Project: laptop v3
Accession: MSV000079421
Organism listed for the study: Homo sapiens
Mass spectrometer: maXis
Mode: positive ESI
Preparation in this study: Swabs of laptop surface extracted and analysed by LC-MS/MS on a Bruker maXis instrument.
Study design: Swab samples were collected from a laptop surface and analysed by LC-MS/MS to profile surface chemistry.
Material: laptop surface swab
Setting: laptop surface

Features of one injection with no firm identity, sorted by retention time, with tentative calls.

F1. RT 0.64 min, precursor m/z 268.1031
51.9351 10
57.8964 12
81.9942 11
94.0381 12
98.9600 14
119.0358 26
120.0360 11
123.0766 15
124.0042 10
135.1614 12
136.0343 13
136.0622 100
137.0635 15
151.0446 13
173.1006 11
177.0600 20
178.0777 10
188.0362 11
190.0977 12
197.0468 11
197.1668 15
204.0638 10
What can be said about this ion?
Best ion formula, uncertain: C10H14N5O4+.

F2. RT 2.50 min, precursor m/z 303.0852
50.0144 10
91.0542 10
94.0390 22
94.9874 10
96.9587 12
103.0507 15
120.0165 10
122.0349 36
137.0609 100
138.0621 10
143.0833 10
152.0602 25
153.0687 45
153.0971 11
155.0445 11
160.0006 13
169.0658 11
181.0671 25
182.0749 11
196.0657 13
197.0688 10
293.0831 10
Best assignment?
Composition C16H15O6+; not identified further. A better scan would help confirm this.

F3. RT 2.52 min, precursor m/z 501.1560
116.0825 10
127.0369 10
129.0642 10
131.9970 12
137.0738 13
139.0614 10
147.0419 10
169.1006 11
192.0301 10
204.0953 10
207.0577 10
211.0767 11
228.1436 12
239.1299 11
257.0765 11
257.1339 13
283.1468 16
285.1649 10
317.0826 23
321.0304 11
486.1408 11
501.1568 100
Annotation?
Best ion formula, uncertain: C20H30NaO13+. A better scan would help confirm this.

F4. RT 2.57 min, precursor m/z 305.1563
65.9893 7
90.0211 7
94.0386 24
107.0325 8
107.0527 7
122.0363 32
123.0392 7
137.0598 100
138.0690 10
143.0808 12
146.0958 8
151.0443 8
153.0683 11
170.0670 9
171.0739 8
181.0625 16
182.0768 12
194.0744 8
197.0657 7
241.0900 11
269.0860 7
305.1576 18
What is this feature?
Fragments with one fitting formula: 146.0958 C10H12N+, 143.0808 C6H11N2O2+.

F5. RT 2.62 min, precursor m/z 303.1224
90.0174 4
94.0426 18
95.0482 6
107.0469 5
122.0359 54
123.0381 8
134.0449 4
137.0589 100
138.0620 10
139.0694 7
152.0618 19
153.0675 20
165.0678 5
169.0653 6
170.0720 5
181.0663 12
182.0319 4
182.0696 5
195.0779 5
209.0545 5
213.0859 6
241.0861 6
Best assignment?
Likely formula C17H18O5 ([M+H]+, ion C17H19O5+). A better scan would help confirm this.
Assigned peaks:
241.0861: C15H13O3+ loss of C2H6O2
169.0653: C12H9O+ loss of C5H10O4
152.0618: C12H8+•
137.0589: C8H9O2+ loss of C9H10O3
122.0359: C7H6O2+•

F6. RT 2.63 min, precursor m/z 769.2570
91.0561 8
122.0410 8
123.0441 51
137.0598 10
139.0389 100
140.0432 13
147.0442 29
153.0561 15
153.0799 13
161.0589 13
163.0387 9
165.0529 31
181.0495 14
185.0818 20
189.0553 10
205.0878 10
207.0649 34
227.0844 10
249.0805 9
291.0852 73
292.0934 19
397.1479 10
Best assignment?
Best ion formula, uncertain: C35H45O19+.
Assigned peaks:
397.1479: C19H25O9+
292.0934: C15H16O6+•
291.0852: C15H15O6+
227.0844: C18H11+
207.0649: C11H11O4+
189.0553: C11H9O3+
185.0818: C9H13O4+
181.0495: C9H9O4+
163.0387: C9H7O3+
161.0589: C10H9O2+
147.0442: C9H7O2+
139.0389: C7H7O3+
137.0598: C8H9O2+
123.0441: C7H7O2+

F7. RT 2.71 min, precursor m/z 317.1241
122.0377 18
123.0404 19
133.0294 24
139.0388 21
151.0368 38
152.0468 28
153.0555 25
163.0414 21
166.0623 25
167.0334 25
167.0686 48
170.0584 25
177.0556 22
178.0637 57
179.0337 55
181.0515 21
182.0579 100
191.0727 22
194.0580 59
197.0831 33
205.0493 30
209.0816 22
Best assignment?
Likely formula C14H20O8 ([M+H]+, ion C14H21O8+).

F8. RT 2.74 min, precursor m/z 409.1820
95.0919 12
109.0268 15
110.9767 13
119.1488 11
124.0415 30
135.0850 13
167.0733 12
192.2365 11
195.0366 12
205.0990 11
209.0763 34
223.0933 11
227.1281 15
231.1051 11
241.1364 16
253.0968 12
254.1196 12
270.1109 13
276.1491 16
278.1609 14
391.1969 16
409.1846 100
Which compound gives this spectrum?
Best ion formula, uncertain: C19H30NaO8+. This ion alone may not settle the call. Some main peaks are unassigned, so the spectrum may be mixed.

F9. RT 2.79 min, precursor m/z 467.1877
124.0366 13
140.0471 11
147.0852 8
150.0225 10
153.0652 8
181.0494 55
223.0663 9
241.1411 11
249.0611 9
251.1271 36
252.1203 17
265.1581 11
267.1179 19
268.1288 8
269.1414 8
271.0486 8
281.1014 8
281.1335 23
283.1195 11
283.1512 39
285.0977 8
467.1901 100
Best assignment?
Tentatively dihydrophaseic acid 4-O-glucoside, CC(C=CC1(O)C2(C)COC1(C)CC(OC1OC(CO)C(O)C(O)C1O)C2)=CC(=O)O or a related isomer (C21H32O10, [M+Na]+). This ion alone may not settle the call.
Assigned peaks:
467.1901: C21H32NaO10+ (precursor)
285.0977: C13H17O7+ loss of C8H15NaO3
283.1512: C13H24NaO5+ loss of C8H8O5
281.1014: C14H17O6+ loss of C7H15NaO4
265.1581: C19H21O+
251.1271: C14H19O4+
249.0611: C9H13O8+
241.1411: C11H22NaO4+
181.0494: C9H9O4+
140.0471: C7H8O3+•

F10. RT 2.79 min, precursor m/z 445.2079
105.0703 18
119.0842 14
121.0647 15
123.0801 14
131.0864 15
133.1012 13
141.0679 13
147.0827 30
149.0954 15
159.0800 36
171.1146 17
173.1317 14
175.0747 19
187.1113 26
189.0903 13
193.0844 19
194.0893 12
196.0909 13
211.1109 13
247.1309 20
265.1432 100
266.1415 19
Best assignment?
[M+H]+ of C21H32O10; probably dihydrophaseic acid 4-O-glucoside, CC(C=CC1(O)C2(C)COC1(C)CC(OC1OC(CO)C(O)C(O)C1O)C2)=CC(=O)O or a near isomer.
Assigned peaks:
265.1432: C15H21O4+ loss of C6H12O6
211.1109: C15H15O+
189.0903: C12H13O2+
187.1113: C13H15O+
175.0747: C11H11O2+
173.1317: C13H17+
159.0800: C11H11O+
149.0954: C10H13O+
133.1012: C10H13+
131.0864: C10H11+
123.0801: C8H11O+
121.0647: C8H9O+
105.0703: C8H9+
Possible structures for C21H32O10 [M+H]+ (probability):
0.80 dihydrophaseic acid 4-O-glucoside, CC(C=CC1(O)C2(C)COC1(C)CC(OC1OC(CO)C(O)C(O)C1O)C2)=CC(=O)O
0.20 none of these

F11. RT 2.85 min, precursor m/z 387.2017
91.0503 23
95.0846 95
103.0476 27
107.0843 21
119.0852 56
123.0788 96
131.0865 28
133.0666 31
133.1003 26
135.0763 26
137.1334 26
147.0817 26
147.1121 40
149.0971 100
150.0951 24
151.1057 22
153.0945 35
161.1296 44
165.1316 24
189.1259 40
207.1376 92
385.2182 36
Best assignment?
Likely formula C19H30O8 ([M+H]+, ion C19H31O8+). Some main peaks are unassigned, so the spectrum may be mixed.

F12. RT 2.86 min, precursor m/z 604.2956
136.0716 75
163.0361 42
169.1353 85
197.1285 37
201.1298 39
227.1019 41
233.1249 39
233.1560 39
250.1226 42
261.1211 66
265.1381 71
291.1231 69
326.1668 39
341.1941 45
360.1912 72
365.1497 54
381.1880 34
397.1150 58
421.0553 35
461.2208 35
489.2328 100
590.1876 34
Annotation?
Tentatively beta-casochemotide-1, CC(C)C(NC(=O)C1CCCN1C(=O)C(N)Cc1ccc(O)cc1)C(=O)NC(CCC(=O)O)C(=O)N1CCCC1C(=O)O or a related isomer (C29H41N5O9, [M+H]+). A better scan would help confirm this.
Assigned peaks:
489.2328: C24H33N4O7+ loss of C5H9NO2
461.2208: C26H29N4O4+ loss of C3H13NO5
397.1150: C21H19NO7+•
381.1880: C15H29N2O9+
365.1497: C21H21N2O4+
360.1912: C19H26N3O4+
250.1226: C17H16NO+
233.1249: C8H17N4O4+
227.1019: C10H15N2O4+
197.1285: C10H17N2O2+
136.0716: C3H10N3O3+
Possible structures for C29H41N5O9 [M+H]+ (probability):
0.55 beta-casochemotide-1, CC(C)C(NC(=O)C1CCCN1C(=O)C(N)Cc1ccc(O)cc1)C(=O)NC(CCC(=O)O)C(=O)N1CCCC1C(=O)O
0.45 none of these

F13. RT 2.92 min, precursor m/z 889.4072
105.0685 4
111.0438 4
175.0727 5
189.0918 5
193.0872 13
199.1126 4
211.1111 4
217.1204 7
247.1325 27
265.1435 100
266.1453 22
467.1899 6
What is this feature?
[2M+H]+ of C21H32O10; probably dihydrophaseic acid 4-O-glucoside, CC(C=CC1(O)C2(C)COC1(C)CC(OC1OC(CO)C(O)C(O)C1O)C2)=CC(=O)O or a near isomer. This ion alone may not settle the call.
Assigned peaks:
467.1899: C23H31O10+
265.1435: C15H21O4+
247.1325: C15H19O3+
211.1111: C15H15O+
199.1126: C14H15O+
189.0918: C12H13O2+
111.0438: C6H7O2+

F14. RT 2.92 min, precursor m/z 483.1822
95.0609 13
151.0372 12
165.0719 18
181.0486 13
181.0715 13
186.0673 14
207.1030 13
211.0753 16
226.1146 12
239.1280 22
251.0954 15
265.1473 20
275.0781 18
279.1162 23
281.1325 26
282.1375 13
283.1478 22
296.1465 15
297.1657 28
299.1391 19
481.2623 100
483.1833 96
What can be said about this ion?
Fragments with one fitting formula: 95.0609 C5H7N2+.

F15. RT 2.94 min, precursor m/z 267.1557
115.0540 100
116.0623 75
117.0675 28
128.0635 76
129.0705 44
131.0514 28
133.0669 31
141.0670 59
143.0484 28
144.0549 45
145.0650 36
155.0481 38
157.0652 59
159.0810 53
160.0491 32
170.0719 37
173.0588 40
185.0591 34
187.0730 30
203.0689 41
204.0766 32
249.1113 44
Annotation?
Best ion formula, uncertain: C13H24NaO4+. A better scan would help confirm this.

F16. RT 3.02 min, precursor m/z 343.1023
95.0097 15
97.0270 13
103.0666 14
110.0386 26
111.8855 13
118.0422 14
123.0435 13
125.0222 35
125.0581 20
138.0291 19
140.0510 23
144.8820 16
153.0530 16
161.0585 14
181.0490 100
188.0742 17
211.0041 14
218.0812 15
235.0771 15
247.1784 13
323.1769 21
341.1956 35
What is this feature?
Best ion formula, uncertain: C15H19O9+. A better scan would help confirm this. Some main peaks are unassigned, so the spectrum may be mixed.

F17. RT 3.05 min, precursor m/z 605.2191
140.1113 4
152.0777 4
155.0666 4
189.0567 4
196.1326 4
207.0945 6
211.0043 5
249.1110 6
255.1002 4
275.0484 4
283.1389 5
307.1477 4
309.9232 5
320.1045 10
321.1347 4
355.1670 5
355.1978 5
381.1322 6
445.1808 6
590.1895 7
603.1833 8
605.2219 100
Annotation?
Tentatively Lyoniresinol 9'-glucoside, COc1cc(C2c3c(cc(OC)c(O)c3OC)CC(CO)C2COC2OC(CO)C(O)C(O)C2O)cc(OC)c1O or a related isomer (C28H38O13, [M+Na]+). A better scan would help confirm this.
Assigned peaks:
605.2219: C28H38NaO13+ (precursor)
445.1808: C22H30NaO8+ loss of C6H8O5
381.1322: C20H22NaO6+
355.1978: C15H31O9+
355.1670: C25H23O2+
321.1347: C17H21O6+
320.1045: C20H16O4+•
307.1477: C24H19+
283.1389: C11H23O8+
Possible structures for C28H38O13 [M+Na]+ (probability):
0.56 Lyoniresinol 9'-glucoside, COc1cc(C2c3c(cc(OC)c(O)c3OC)CC(CO)C2COC2OC(CO)C(O)C(O)C2O)cc(OC)c1O
0.04 COc1cc(C2c3c(cc(OC)c(O)c3OC)CC(CO)C2C2(OC)OC(CO)C(O)C(O)C2O)cc(OC)c1O
0.40 none of these

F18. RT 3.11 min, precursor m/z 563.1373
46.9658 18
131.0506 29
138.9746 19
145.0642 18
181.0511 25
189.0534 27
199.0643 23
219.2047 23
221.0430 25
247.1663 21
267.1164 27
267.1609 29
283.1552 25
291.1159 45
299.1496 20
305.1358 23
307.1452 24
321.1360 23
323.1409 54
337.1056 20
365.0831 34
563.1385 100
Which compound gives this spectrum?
Best ion formula, uncertain: C24H28NaO14+.

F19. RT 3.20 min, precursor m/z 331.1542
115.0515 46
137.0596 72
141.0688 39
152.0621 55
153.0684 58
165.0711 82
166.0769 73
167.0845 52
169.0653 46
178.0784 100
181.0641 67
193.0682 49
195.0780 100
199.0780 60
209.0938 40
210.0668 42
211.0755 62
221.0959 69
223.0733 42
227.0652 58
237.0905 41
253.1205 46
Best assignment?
Composition C19H23O5+; not identified further.

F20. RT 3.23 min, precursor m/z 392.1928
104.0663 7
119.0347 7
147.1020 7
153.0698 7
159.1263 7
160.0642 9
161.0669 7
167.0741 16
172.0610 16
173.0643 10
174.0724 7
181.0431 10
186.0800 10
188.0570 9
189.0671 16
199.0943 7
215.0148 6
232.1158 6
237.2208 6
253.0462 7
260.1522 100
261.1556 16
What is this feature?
Best ion formula, uncertain: C18H26N5O5+.
Assigned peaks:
188.0570: C8H6N5O+
161.0669: C4H9N4O3+
153.0698: C12H9+
147.1020: C7H15O3+

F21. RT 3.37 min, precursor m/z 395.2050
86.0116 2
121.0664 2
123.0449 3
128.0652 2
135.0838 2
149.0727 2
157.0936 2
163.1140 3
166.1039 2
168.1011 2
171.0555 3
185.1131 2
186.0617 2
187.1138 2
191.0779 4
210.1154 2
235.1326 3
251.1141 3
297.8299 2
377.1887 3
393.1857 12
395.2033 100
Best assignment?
Composition C19H32NaO7+; not identified further. This ion alone may not settle the call.

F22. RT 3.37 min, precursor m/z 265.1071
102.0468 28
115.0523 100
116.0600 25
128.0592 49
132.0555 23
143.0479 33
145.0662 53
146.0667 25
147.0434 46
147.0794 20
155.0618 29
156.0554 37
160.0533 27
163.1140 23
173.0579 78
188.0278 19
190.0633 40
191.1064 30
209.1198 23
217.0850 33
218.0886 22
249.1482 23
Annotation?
Composition C14H17O5+; not identified further. A better scan would help confirm this. Some main peaks are unassigned, so the spectrum may be mixed.
